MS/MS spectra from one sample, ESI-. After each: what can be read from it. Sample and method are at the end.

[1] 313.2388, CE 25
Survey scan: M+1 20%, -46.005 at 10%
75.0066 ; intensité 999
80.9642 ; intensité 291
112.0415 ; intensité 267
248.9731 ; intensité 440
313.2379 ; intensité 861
Ion formula probably C18H33O4-. This scan alone may not settle the call. Some main peaks are unassigned, so the spectrum may be mixed. Elutes at 263 s.

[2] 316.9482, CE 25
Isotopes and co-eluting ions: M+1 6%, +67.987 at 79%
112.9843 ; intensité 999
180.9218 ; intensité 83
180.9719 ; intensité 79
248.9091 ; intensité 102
Reads as inorganic or metal-containing ion. Elutes at 259 s.

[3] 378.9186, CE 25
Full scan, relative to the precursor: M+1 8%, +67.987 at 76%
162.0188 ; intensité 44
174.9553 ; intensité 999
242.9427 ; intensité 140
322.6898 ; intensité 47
Reads as inorganic or metal-containing ion. Elutes at 261 s.

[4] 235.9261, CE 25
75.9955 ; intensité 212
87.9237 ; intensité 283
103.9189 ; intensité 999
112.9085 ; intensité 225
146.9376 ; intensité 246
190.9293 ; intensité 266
Reads as inorganic or metal-containing ion. Elutes at 264 s.

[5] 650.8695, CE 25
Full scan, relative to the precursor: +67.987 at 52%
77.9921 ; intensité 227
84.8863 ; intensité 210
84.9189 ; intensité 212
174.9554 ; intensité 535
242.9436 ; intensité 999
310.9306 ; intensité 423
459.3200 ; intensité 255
Reads as inorganic or metal-containing ion. This scan alone may not settle the call. Elutes at 262 s.

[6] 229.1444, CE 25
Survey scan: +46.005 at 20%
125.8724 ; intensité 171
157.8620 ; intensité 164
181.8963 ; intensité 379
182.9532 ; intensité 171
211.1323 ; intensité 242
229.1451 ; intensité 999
Ion formula probably C12H21O4-. Elutes at 258 s.

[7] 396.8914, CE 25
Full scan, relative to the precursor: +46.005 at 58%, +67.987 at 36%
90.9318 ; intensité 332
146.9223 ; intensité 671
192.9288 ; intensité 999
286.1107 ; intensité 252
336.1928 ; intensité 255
Reads as inorganic or metal-containing ion. Elutes at 260 s.

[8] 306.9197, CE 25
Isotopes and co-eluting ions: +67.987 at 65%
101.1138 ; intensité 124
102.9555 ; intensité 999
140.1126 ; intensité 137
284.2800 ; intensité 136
Reads as inorganic or metal-containing ion. This scan alone may not settle the call. Elutes at 263 s.

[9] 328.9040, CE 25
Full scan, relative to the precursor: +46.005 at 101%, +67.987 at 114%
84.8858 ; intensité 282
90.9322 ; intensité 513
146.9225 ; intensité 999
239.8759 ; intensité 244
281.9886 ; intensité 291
Reads as inorganic or metal-containing ion. Elutes at 265 s.

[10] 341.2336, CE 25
75.0067 ; intensité 253
115.9196 ; intensité 235
222.8392 ; intensité 374
297.2437 ; intensité 999 [C18H33O3- (CO2 lost)]
Ion formula probably C19H33O5-. The spectrum may be mixed. Elutes at 265 s.

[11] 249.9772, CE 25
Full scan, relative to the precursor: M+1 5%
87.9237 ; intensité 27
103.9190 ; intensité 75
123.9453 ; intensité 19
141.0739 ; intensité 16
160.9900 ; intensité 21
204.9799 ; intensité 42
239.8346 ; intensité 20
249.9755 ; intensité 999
Reads as inorganic or metal-containing ion. Elutes at 266 s.

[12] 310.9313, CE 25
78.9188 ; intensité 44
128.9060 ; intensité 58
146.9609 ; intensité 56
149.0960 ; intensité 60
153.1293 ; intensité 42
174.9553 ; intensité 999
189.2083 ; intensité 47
Reads as inorganic or metal-containing ion. The spectrum may be mixed. Elutes at 259 s.

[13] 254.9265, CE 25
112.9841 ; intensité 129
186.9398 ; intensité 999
Reads as inorganic or metal-containing ion. This scan alone may not settle the call. The spectrum may be mixed. Elutes at 263 s.

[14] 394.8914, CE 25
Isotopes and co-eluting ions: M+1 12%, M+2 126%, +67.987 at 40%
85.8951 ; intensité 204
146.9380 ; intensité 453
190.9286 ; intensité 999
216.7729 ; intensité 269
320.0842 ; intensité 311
Reads as inorganic or metal-containing ion. Elutes at 262 s.

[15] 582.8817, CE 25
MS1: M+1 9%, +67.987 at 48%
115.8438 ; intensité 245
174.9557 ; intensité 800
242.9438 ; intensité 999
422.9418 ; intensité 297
Reads as inorganic or metal-containing ion. Elutes at 259 s.

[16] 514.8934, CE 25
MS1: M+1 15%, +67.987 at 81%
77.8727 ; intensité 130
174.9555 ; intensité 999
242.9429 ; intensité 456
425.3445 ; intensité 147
Reads as inorganic or metal-containing ion. Elutes at 264 s.

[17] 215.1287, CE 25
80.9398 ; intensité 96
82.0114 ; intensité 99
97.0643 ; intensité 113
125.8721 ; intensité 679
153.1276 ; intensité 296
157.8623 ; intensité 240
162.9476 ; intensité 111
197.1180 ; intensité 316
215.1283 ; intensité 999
C11H19O4-; most likely C11H20O4 as [M-H]-. No structure assigned. The spectrum may be mixed. Elutes at 265 s.

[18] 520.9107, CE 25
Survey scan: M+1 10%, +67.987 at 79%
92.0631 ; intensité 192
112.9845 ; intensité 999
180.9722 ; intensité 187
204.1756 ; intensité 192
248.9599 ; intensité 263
Reads as inorganic or metal-containing ion. Elutes at 258 s.

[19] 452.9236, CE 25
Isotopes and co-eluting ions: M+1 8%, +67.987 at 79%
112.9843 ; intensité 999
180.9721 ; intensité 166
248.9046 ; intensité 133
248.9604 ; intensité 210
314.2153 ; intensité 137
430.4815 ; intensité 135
Reads as inorganic or metal-containing ion. Elutes at 261 s.

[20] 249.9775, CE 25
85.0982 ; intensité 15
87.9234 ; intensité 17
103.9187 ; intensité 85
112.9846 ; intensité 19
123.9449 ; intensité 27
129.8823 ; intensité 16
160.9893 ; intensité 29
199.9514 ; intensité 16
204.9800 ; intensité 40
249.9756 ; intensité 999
Reads as inorganic or metal-containing ion. Elutes at 259 s.

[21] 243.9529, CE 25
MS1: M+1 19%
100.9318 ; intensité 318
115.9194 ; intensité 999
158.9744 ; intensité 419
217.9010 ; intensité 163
Reads as inorganic or metal-containing ion. Elutes at 258 s.

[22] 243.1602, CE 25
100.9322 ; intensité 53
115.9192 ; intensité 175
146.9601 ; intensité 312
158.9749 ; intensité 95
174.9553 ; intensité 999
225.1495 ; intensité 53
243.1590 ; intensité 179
Ion formula probably C13H23O4-. Some main peaks are unassigned, so the spectrum may be mixed. The spectrum may be mixed. Elutes at 260 s.

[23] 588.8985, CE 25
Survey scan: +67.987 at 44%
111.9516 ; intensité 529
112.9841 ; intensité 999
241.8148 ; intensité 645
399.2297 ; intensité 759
Reads as inorganic or metal-containing ion. Elutes at 261 s.

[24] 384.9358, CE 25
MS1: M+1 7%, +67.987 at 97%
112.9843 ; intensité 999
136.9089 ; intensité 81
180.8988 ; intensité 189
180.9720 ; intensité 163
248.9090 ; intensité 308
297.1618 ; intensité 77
Likely salt cluster ion: C6O6F9Na2-. Elutes at 259 s.

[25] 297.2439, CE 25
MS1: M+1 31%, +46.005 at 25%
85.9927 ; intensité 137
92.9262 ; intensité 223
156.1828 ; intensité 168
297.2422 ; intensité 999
Ion formula probably C18H33O3-. Elutes at 263 s.

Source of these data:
Source: Homo sapiens
Mass spectrometer: Thermo Q Exactive Orbitrap
Sample: method: negative ion mode; extract: methanol-chloroform lipid extraction; genotype: STBD1 knockdown (shSTBD1); strain: RCC4; material: renal cancer cells; medium: DMEM with 10% fetal bovine serum
Data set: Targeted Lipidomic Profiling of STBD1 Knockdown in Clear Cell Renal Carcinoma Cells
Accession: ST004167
